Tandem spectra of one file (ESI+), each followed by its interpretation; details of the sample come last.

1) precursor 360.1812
0-15%	67.016 85.981 133.086 149.024 [C8H5O3+] 149.060 [C9H9O2+] 164.079 200.971 236.232 283.176
15-100%	89.060 105.034 [C7H5O+] 163.075 [C10H11O2+ (loss of C10H15NO3)]
Assignment: [M+NH4]+ of C20H22O5; best candidate, uncertain: Di(propylene glycol) dibenzoate, CC(COCC(C)OC(=O)c1ccccc1)OC(=O)c1ccccc1. Likely class: Benzene and substituted derivatives. (p = 0.60). Retention time: 2.2 min.
Chance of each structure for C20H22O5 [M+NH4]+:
  0.60 Di(propylene glycol) dibenzoate, CC(COCC(C)OC(=O)c1ccccc1)OC(=O)c1ccccc1
  0.14 2-(2-benzoyloxypropoxy)propyl benzoate, CC(COC(=O)c1ccccc1)OCC(C)OC(=O)c1ccccc1
  0.06 2-(1-benzoyloxypropan-2-yloxy)propyl benzoate, CC(COC(=O)c1ccccc1)OC(C)COC(=O)c1ccccc1
  0.04 3-(3-benzoyloxypropoxy)propyl benzoate, O=C(OCCCOCCCOC(=O)c1ccccc1)c1ccccc1
  0.16 none of these

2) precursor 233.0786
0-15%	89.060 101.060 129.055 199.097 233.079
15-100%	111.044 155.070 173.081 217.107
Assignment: Ion formula C11H14NaO4+; adduct and structure open. Another ion of the same compound would help confirm this. Retention time: 2.1 min.

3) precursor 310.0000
0-15%	72.017 81.070 [C6H9+] 102.091 123.117 131.070 177.112 202.107 272.952
15-100%	73.029 [C3H5O2+] 89.060 [C4H9O2+] 133.086 310.002 [C10H10ClN3NaO3S+ precursor]
Assignment: [M+Na]+ of C10H10ClN3O3S; best candidate, uncertain: Cc1onc(NS(=O)(=O)c2ccc(N)cc2)c1Cl. Another ion of the same compound would help confirm this. (p = 0.55). Retention time: 2.2 min.

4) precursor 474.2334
0-15%	67.055 84.081 [C5H10N+] 87.044 89.060 99.044 [C5H7O2+] 102.092 [C5H12NO+] 115.039 [C5H7O3+] 124.120 159.029 176.092 [C7H14NO4+] 217.127 242.138 261.116
15-100%	81.070 [C6H9+] 123.117 [C9H15+] 159.065 [C7H11O4+] 203.055 [C8H11O6+] 216.123 [C10H18NO4+] 260.113 [C11H18NO6+] 474.234 [C22H36NO10+ precursor]
Assignment: Best ion formula, uncertain: C22H36NO10+. (p = 0.70). Retention time: 2.0 min.

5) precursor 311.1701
0-15%	74.097 87.044 [C4H7O2+] 89.873 93.023 115.076 [C6H11O2+ (loss of C7H16O6)] 123.117 [C9H15+ (loss of C4H12O8)] 166.129 239.149 [C10H23O6+ (loss of C3H4O2)] 283.176 [C12H27O7+ (loss of CO)] 288.927
15-100%	73.029 [C3H5O2+] 89.060 [C4H9O2+] 133.086
Assignment: [M+H]+ of C13H26O8; a weak lead is O=COCCOCCOCCOCCOCCOCCO or something close to it. Likely class: Carboxylic acids and derivatives. (p = 0.52). Retention time: 2.1 min.
Chance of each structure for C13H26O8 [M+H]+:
  0.41 O=COCCOCCOCCOCCOCCOCCO
  0.03 O=C(O)CCOCCOCCOCCOCCOCCO
  0.56 none of these

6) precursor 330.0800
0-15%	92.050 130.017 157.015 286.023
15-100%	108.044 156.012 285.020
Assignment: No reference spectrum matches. Ranked ion formulas (unconfirmed): C17H16NO4S+ (score 0.66, explains 84%). If right, neutral C17H15NO4S, [M+H]+. Under C17H16NO4S+: peaks explained: 285.020 C15H9O4S+, 156.012 C6H6NO2S+, 108.044 C6H6NO+, 92.050 C6H6N+. Neutral losses: C2H7N to 285.020. Retention time: 2.1 min.

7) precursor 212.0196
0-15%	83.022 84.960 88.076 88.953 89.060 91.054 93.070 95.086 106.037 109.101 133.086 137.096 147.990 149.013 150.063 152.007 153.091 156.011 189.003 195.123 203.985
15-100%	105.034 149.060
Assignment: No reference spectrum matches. Formula: undetermined. Retention time: 2.2 min.

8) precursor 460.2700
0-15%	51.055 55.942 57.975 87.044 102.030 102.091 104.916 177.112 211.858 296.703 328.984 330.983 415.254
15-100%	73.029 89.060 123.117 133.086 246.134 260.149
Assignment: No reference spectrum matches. Ranked ion formulas (unconfirmed): C26H38NO6+ (score 0.46, explains 72%). Low-mass fragments fit 123.117 C9H15+, 89.060 C4H9O2+, 73.029 C3H5O2+. Possible markers: 89.060 (polyethylene glycol unit). Retention time: 2.1 min.

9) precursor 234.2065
0-15%	57.070 [C4H9+ (loss of C8H19NO3)] 70.066 72.081 73.065 [C4H9O+ (loss of C8H19NO2)] 84.960 98.096 [C6H12N+ (loss of C6H16O3)] 115.037 116.107 [C6H14NO+ (loss of C6H14O2)] 118.086 142.123 144.138 152.947 155.070 170.958 179.106 189.168 210.950 211.942 217.107
15-100%	188.165 [C10H22NO2+ (loss of C2H6O)] 234.206 [C12H28NO3+ precursor]
Assignment: Likely 2-ethoxy-N,N-bis(2-ethoxyethyl)ethanamine, CCOCCN(CCOCC)CCOCC (C12H27NO3, [M+H]+). Likely class: Organonitrogen compounds. (p = 0.74). Retention time: 2.2 min.
Chance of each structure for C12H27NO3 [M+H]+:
  0.74 2-ethoxy-N,N-bis(2-ethoxyethyl)ethanamine, CCOCCN(CCOCC)CCOCC
  0.26 none of these

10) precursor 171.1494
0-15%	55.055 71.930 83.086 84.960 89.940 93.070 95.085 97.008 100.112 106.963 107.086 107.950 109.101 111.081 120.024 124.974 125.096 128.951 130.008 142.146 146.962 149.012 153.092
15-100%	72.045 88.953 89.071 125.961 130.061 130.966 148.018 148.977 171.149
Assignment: Best ion formula, uncertain: C9H19N2O+. Some main peaks are unassigned, so the spectrum may be mixed. Retention time: 2.0 min.

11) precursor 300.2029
0-15%	81.070 [C6H9+] 87.044 [C4H7O2+] 88.048 90.063 95.086 102.091 123.117 [C9H15+ (loss of C3H15NO7)] 132.102 134.089 177.112 193.138 202.108 [C9H16NO4+ (loss of C3H14O3)] 216.124 284.177
15-100%	89.060 [C4H9O2+] 133.086 283.174 [C12H27O7+ (loss of NH3)]
Assignment: Likely Hexaethylene glycol, OCCOCCOCCOCCOCCOCCO (C12H26O7, [M+NH4]+). Likely class: Organooxygen compounds. (p = 0.80). Retention time: 2.1 min.
Chance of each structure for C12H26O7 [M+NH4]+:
  0.80 Hexaethylene glycol, OCCOCCOCCOCCOCCOCCO
  0.20 none of these

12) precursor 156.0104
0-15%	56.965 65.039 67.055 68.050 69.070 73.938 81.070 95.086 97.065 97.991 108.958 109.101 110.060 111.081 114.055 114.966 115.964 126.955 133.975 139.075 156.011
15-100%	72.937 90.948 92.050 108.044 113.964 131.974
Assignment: Reads as inorganic or metal-containing ion. (p = 0.80). Retention time: 2.2 min.

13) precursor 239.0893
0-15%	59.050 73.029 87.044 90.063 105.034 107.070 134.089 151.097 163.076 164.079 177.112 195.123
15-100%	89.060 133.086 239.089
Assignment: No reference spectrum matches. Formula: undetermined. Low-mass fragments fit 89.060 C4H9O2+, 73.029 C3H5O2+, 59.050 C3H7O+. Possible markers: 89.060 (polyethylene glycol unit). Retention time: 2.1 min.

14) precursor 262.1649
0-15%	57.070 [C4H9+] 59.050 81.070 [C6H9+ (loss of C6H15NO5)] 84.960 113.059 116.054 192.940 193.139 202.108 [C9H16NO4+ (loss of C3H8O)] 237.908
15-100%	87.044 [C4H7O2+ (loss of C8H17NO3)] 90.977 102.091 [C5H12NO+ (loss of C7H12O4)] 116.107 [C6H14NO+ (loss of C6H10O4)] 123.117 [C9H15+ (loss of C3H9NO5)] 200.146
Assignment: Best ion formula, uncertain: C12H24NO5+. This scan alone may not settle the call. (p = 0.79). Retention time: 2.1 min.

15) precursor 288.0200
0-15%	68.050 93.053 109.048 110.060 132.014 157.015 288.020 [C10H11ClN3O3S+ precursor]
15-100%	92.050 [C6H6N+ (loss of C4H5ClN2O3S)] 108.044 [C6H6NO+ (loss of C4H5ClN2O2S)] 156.011 [C6H6NO2S+ (loss of C4H5ClN2O)] 158.007
Assignment: [M+H]+ of C10H10ClN3O3S; best candidate, uncertain: Cc1onc(NS(=O)(=O)c2ccc(N)cc2)c1Cl. (p = 0.67). Retention time: 2.1 min.
Chance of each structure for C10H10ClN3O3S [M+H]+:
  0.67 Cc1onc(NS(=O)(=O)c2ccc(N)cc2)c1Cl
  0.33 none of these

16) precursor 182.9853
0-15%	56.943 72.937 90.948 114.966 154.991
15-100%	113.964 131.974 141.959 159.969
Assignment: Reads as inorganic or metal-containing ion. (p = 0.80). Retention time: 2.2 min.

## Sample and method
Acquired on: Q Exactive
Run type: blank
Method: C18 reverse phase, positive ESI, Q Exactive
Keywords: SEED, untargeted metabolomics, fecal
MassIVE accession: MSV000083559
